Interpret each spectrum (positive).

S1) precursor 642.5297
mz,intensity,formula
79.0544,3,
81.0700,11,C6H9+
83.0855,5,C6H11+
85.0286,80,C4H5O2+
86.0323,4,
93.0703,4,C7H9+
95.0856,20,C7H11+
97.1011,5,C7H13+
103.0390,4,C4H7O3+
107.0860,3,
109.1015,7,C8H13+
119.0852,3,
123.1157,3,
135.1167,3,
137.1327,9,C10H17+
144.1020,13,C7H14NO2+
145.0496,19,C6H9O4+
155.1432,5,C10H19O+
161.1324,4,C12H17+
163.1479,3,
257.2477,6,C16H33O2+
262.2532,7,C18H32N+
280.2630,3,
285.2789,8,C18H37O2+
518.4929,10,C34H64NO2+
519.4941,3,
640.5151,20,
642.5299,100,precursor
Annotation: Ion formula probably C37H72NO7+. Retention 19.8 min.

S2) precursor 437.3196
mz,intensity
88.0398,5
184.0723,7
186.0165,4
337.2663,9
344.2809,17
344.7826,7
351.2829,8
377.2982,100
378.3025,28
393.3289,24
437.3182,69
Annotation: Precursor loses CO2 to 393.3289, C2H4O2 to 377.2982. Formula candidates: C25H45N2O2S+ 0.13. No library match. Retention 19.4 min.

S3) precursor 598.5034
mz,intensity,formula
83.0860,4,
85.0284,96,C4H5O2+
85.1013,4,
86.0311,4,
95.0859,5,C7H11+
109.1003,5,C8H13+
144.1013,8,C7H14NO2+
163.1473,9,C12H19+
181.1579,5,C12H21O+
257.2474,5,C16H33O2+
283.1902,10,C16H27O4+
596.4860,5,
598.5010,100,precursor
Annotation: Ion formula probably C35H68NO6+. Retention 19.6 min.

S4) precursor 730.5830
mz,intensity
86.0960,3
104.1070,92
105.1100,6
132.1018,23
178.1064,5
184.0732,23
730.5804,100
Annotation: Formula candidates: C41H80NO9+ 0.68. The first would be C41H79NO9 as [M+H]+. Assuming C41H80NO9+: fragments: 178.1064 C7H16NO4+, 132.1018 C6H14NO2+, 104.1070 C5H14NO+. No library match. Retention 19.5 min.

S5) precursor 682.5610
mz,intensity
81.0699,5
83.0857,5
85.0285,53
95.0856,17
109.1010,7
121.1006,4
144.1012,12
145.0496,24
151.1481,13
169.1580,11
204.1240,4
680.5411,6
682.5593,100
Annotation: Fragments with one fitting formula: 151.1481 C11H19+, 145.0496 C6H9O4+, 121.1006 C9H13+, 109.1010 C8H13+, 95.0856 C7H11+, 85.0285 C4H5O2+, 83.0857 C6H11+, 81.0699 C6H9+. No confident formula. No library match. Retention 20.0 min.

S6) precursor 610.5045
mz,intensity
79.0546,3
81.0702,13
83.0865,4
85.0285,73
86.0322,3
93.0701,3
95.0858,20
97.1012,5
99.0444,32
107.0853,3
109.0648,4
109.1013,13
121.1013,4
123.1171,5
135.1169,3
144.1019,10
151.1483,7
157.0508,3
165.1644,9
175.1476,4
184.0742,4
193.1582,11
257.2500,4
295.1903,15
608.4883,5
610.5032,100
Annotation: Formula candidates: C36H68NO6+ 0.87. Assuming C36H68NO6+: assigned ions: 295.1903 C17H27O4+, 193.1582 C13H21O+, 175.1476 C13H19+, 165.1644 C12H21+, 151.1483 C11H19+, 135.1169 C10H15+, 123.1171 C9H15+, 121.1013 C9H13+, 109.1013 C8H13+, 109.0648 C7H9O+, 107.0853 C8H11+, 99.0444 C5H7O2+, 97.1012 C7H13+, 95.0858 C7H11+, 93.0701 C7H9+, 85.0285 C4H5O2+, 83.0865 C6H11+, 81.0702 C6H9+. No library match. Retention 19.7 min.

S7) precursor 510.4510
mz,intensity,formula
85.0287,100,C4H5O2+
86.0317,6,
144.1009,9,
510.4516,96,precursor
Annotation: Ion formula probably C31H60NO4+. Class: Fatty Acyls. Retention 19.3 min.

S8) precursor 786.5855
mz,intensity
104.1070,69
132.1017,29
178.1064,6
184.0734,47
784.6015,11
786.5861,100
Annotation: Fragments with one fitting formula: 132.1017 C6H14NO2+, 104.1070 C5H14NO+. Possible markers: 104.1070 (choline). No confident formula. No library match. Retention 20.6 min.

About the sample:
Organism: Orbicella faveolata
Instrument: impact II
Preparation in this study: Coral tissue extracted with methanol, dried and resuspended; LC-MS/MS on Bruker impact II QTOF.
Time: Winter
Health: healthy (SCTLD absent)
Setting: ECA
Treatment: amoxicillin and epoxy
Material: coral tissue extract
Data set: Orbicella faveolata Coral Study (NSU Summer and Fall samples)
Accession: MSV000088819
